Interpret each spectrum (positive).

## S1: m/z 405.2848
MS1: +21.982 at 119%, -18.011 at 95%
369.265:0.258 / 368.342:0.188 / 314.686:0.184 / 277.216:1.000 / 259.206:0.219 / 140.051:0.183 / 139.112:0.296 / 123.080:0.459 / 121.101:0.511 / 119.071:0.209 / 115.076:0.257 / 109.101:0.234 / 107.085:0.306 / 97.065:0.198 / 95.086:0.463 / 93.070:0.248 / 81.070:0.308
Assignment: Mass differences fit 2 H2O to 369.265. Formula candidates: C21H41O7+ 0.86. Top candidate: [M+H]+ of C21H40O7. Assuming C21H41O7+: assigned ions: 369.265 C21H37O5+, 277.216 C18H29O2+, 259.206 C18H27O+, 139.112 C9H15O+, 123.080 C8H11O+, 121.101 C9H13+, 119.071 C5H11O3+, 115.076 C6H11O2+, 109.101 C8H13+, 107.085 C8H11+, 97.065 C6H9O+, 95.086 C7H11+, 93.070 C7H9+, 81.070 C6H9+. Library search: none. tR 10.3 min. Collision energy 35.

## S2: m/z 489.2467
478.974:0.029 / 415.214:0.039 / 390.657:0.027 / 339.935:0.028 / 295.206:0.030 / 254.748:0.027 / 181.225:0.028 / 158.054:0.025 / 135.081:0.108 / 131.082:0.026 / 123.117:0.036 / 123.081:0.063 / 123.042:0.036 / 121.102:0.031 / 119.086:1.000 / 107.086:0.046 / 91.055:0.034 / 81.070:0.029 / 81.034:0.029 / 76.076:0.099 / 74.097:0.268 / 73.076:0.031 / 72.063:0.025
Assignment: By mass alone: 135.081 C9H11O+, 123.081 C8H11O+, 119.086 C9H11+, 76.076 C3H10NO+, 74.097 C4H12N+. No formula scored well. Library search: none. tR 10.4 min. Collision energy 35.

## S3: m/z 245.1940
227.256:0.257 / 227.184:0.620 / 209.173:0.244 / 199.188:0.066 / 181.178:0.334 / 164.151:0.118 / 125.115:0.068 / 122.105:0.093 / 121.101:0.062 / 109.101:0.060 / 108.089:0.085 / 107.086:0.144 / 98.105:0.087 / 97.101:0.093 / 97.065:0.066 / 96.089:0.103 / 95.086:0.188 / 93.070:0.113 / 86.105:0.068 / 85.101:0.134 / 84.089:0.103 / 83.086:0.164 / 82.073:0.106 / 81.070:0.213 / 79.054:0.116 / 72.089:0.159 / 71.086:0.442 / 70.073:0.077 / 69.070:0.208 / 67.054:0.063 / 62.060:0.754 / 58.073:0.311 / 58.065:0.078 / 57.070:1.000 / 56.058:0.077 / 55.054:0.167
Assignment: Likely formula C13H25NO3 ([M+H]+, ion C13H26NO3+). The selected precursor is its M+1 isotope peak. The spectrum may be mixed. tR 10.2 min. Collision energy 35.

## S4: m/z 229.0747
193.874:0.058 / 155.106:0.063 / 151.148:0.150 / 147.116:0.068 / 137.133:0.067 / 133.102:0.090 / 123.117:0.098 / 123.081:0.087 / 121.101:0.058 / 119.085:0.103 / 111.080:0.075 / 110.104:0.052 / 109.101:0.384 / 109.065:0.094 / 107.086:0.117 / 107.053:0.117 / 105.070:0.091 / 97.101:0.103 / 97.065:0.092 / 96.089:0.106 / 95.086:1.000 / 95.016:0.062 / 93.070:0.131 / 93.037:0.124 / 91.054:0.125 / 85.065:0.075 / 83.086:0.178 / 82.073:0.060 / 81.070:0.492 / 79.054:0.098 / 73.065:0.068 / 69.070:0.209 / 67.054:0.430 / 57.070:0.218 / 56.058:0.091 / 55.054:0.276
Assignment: By mass alone: 155.106 C9H15O2+, 123.081 C8H11O+, 121.101 C9H13+, 119.085 C9H11+, 111.080 C7H11O+, 109.101 C8H13+, 109.065 C7H9O+, 107.086 C8H11+, 105.070 C8H9+, 97.101 C7H13+, 97.065 C6H9O+, 95.086 C7H11+, 93.070 C7H9+, 91.054 C7H7+, 85.065 C5H9O+, 83.086 C6H11+, 81.070 C6H9+, 79.054 C6H7+, 73.065 C4H9O+, 69.070 C5H9+, 67.054 C5H7+, 57.070 C4H9+, 55.054 C4H7+. No formula scored well. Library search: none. tR 10.3 min. Collision energy 35.

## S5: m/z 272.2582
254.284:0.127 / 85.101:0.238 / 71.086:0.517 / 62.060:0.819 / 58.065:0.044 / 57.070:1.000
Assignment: Best ion formula, uncertain: C16H34NO2+. This spectrum alone may not be enough to confirm it. The spectrum may be mixed. tR 10.3 min. Collision energy 35.
Peak assignments: 57.070: C4H9+; 58.065: C3H8N+; 62.060: C2H8NO+; 71.086: C5H11+; 85.101: C6H13+

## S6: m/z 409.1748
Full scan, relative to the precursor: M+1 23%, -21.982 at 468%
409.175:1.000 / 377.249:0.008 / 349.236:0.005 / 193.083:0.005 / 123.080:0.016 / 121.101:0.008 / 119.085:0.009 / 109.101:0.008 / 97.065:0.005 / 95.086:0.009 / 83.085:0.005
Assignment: Best ion formula, uncertain: C21H26N2NaO5+. Another ion of the same compound would help confirm this. tR 10.4 min. Collision energy 35.
Peak assignments: 83.085: C6H11+; 95.086: C7H11+; 97.065: C6H9O+; 109.101: C8H13+; 119.085: C9H11+; 121.101: C9H13+; 123.080: C8H11O+; 193.083: C9H14NaO3+; 409.175: precursor

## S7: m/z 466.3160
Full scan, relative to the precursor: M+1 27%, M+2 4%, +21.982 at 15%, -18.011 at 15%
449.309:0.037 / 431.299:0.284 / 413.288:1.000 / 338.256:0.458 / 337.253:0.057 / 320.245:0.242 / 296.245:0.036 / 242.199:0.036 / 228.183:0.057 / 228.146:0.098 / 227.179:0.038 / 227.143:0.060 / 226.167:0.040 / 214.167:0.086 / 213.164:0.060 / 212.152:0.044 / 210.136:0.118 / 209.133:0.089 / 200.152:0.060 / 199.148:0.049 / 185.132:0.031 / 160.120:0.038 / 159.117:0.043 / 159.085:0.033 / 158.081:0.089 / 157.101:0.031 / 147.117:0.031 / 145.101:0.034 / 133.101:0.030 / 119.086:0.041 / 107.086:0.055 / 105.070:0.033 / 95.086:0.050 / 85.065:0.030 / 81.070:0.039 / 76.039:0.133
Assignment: The ion is C26H44NO6+. tR 10.4 min. Collision energy 35.

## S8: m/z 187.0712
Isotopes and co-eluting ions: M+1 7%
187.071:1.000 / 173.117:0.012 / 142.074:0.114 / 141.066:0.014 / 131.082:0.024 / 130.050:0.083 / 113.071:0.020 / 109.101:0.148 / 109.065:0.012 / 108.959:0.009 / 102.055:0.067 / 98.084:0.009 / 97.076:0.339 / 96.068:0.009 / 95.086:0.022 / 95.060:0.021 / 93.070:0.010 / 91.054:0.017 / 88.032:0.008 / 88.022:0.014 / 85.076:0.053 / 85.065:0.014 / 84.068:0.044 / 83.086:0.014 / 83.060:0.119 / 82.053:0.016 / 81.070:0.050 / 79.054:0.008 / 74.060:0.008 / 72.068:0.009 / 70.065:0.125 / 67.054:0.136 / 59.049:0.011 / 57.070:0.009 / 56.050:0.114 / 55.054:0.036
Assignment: The ion is C7H11N2O4+. Class: Carboxylic acids and derivatives. A better scan would help confirm this. tR 10.5 min. Collision energy 35.
Peak assignments: 55.054: C4H7+; 56.050: C3H6N+; 67.054: C5H7+; 70.065: C4H8N+; 81.070: C6H9+; 83.060: C4H7N2+; 83.086: C6H11+; 85.076: C4H9N2+; 95.060: C5H7N2+; 97.076: C5H9N2+; 102.055: C4H8NO2+; 113.071: C5H9N2O+; 130.050: C5H8NO3+; 131.082: C5H11N2O2+; 141.066: C6H9N2O2+; 187.071: precursor

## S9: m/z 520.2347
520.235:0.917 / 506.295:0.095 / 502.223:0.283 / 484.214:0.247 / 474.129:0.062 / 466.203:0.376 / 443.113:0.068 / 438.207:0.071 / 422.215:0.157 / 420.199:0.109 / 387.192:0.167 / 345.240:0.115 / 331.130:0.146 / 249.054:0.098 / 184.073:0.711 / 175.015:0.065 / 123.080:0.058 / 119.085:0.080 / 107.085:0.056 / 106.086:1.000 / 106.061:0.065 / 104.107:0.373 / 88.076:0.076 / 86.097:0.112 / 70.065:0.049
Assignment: Mass differences fit H2O to 502.223, 2 H2O to 484.214, 3 H2O to 466.203. By mass alone: 123.080 C8H11O+, 119.085 C9H11+, 107.085 C8H11+, 106.086 C4H12NO2+, 104.107 C5H14NO+, 88.076 C4H10NO+, 86.097 C5H12N+. Possible markers: 104.107 (choline). No formula scored well. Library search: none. tR 10.4 min. Collision energy 35.

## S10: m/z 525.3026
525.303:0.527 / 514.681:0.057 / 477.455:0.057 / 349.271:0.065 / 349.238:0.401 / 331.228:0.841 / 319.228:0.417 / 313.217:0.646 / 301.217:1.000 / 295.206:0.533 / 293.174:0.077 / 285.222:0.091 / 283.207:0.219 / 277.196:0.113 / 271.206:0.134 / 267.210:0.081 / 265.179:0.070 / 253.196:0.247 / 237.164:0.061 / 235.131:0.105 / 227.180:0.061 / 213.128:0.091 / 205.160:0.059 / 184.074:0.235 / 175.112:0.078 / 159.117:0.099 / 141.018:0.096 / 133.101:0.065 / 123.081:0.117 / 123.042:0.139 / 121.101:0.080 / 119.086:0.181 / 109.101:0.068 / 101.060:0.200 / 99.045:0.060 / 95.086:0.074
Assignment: By mass alone: 159.117 C12H15+, 141.018 C6H5O4+, 133.101 C10H13+, 123.081 C8H11O+, 121.101 C9H13+, 119.086 C9H11+, 109.101 C8H13+, 101.060 C5H9O2+, 95.086 C7H11+. No formula scored well. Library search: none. tR 10.4 min. Collision energy 35.

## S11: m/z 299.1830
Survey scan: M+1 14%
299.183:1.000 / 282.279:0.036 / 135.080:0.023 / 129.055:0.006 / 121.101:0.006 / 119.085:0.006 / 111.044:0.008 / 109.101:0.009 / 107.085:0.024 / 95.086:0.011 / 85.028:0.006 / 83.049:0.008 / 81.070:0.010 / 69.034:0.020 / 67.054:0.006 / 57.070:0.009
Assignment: The ion is C14H28NaO5+. Another ion of the same compound would help confirm this. tR 10.4 min. Collision energy 35.
Peak assignments: 57.070: C4H9+; 67.054: C5H7+; 69.034: C4H5O+; 81.070: C6H9+; 83.049: C5H7O+; 85.028: C4H5O2+; 95.086: C7H11+; 107.085: C8H11+; 109.101: C8H13+; 111.044: C6H7O2+; 119.085: C9H11+; 121.101: C9H13+; 129.055: C6H9O3+; 135.080: C9H11O+; 299.183: precursor

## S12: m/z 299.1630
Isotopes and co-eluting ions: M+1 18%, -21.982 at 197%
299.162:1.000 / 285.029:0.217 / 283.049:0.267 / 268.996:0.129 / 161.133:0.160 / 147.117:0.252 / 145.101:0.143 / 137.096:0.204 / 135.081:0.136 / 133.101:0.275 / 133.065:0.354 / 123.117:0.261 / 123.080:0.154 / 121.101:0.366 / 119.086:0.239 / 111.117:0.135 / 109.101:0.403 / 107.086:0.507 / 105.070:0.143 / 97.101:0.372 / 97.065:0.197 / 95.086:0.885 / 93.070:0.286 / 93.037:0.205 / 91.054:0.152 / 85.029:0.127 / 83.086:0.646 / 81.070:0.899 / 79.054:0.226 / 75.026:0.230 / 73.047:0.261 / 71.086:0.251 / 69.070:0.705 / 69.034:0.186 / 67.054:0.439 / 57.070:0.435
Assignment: By mass alone: 161.133 C12H17+, 147.117 C11H15+, 145.101 C11H13+, 137.096 C9H13O+, 135.081 C9H11O+, 133.101 C10H13+, 123.117 C9H15+, 123.080 C8H11O+, 121.101 C9H13+, 119.086 C9H11+, 111.117 C8H15+, 109.101 C8H13+, 107.086 C8H11+, 105.070 C8H9+, 97.101 C7H13+, 97.065 C6H9O+, 95.086 C7H11+, 93.070 C7H9+, 91.054 C7H7+, 85.029 C4H5O2+, 83.086 C6H11+, 81.070 C6H9+, 79.054 C6H7+, 71.086 C5H11+, 69.070 C5H9+, 69.034 C4H5O+, 67.054 C5H7+, 57.070 C4H9+. Possible markers: 91.054 (benzyl or tropylium). No formula scored well. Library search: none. tR 10.5 min. Collision energy 35.

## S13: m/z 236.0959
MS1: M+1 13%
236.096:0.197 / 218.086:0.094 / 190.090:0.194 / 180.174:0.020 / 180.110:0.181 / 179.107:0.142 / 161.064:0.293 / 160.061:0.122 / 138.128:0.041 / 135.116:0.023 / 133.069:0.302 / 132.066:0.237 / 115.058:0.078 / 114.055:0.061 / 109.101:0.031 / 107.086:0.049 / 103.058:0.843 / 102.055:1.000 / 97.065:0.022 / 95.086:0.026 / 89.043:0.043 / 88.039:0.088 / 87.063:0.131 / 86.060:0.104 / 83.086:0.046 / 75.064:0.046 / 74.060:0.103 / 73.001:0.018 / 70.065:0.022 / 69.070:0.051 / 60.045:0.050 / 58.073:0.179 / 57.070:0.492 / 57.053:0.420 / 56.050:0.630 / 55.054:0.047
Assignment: [M+H]+ of C8H14N2O6; best candidate, uncertain: Ethylenediaminetriacetic acid, O=C(O)CNCCN(CC(=O)O)CC(=O)O. The selected precursor is its M+1 isotope peak. tR 10.5 min. Collision energy 35.

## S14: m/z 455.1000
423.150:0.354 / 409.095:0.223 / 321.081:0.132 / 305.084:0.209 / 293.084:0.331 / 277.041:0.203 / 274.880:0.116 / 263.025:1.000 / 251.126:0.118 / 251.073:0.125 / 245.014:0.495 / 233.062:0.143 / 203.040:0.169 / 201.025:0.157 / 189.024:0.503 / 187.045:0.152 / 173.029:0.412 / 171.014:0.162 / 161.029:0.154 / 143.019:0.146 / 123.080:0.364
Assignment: Mass differences fit CH2O2 to 409.095. By mass alone: 123.080 C8H11O+. No formula scored well. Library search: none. tR 10.3 min. Collision energy 35.

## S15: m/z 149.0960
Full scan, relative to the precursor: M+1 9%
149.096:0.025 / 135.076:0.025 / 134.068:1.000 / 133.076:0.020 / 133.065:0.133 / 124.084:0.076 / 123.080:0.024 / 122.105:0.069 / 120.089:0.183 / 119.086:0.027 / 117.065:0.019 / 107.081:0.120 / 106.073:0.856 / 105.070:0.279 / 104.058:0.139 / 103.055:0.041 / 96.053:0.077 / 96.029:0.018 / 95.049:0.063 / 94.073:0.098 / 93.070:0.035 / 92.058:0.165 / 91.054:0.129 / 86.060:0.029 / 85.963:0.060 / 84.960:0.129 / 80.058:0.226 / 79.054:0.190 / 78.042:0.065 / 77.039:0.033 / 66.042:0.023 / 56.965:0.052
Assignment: Best ion formula, uncertain: C10H13O+. Much of the strong signal is not assigned to this ion. tR 10.4 min. Collision energy 35.

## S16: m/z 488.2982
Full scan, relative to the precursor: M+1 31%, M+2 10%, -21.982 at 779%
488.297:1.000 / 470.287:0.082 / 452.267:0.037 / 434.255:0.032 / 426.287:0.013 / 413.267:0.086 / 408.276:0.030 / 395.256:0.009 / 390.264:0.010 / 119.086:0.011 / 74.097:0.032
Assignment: [M+Na]+ of C26H43NO6; probably glycocholic acid, CC(CCC(=O)NCC(=O)O)C1CCC2C3C(O)CC4CC(O)CCC4(C)C3CC(O)C12C or a near isomer. tR 10.5 min. Collision energy 35.
Possible structures for C26H43NO6 [M+Na]+ (probability): CC(CCC(=O)NCC(=O)O)C1CCC2C3(O)CCC4CC(O)CCC4(C)C3CC(O)C12C 26%; glycocholic acid, CC(CCC(=O)NCC(=O)O)C1CCC2C3C(O)CC4CC(O)CCC4(C)C3CC(O)C12C 8%; glycohyocholic acid, CC(CCC(=O)NCC(=O)O)C1CCC2C3C(O)C(O)C4CC(O)CCC4(C)C3CCC12C 8%; CC(CCC(=O)NCC(=O)O)C1CCC2C3CC(O)C4CC(O)CCC4(C)C3CC(O)C12C 8%; other 50%
Peak assignments: 74.097: C4H12N+; 119.086: C9H11+; 390.264: C23H36NO4+; 395.256: C24H36NaO3+; 408.276: C23H38NO5+; 413.267: C24H38NaO4+; 470.287: C26H41NNaO5+; 488.297: precursor

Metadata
Instrument: Thermo Orbitrap ID-X tribrid
Run type: pooled QC
This injection: material: Blood (plasma); chromatography: Reversed phase; Thermo Accucore C18 (100 2.1mm, 2.6um)
Project: Metabolomics of COVID patients
Repository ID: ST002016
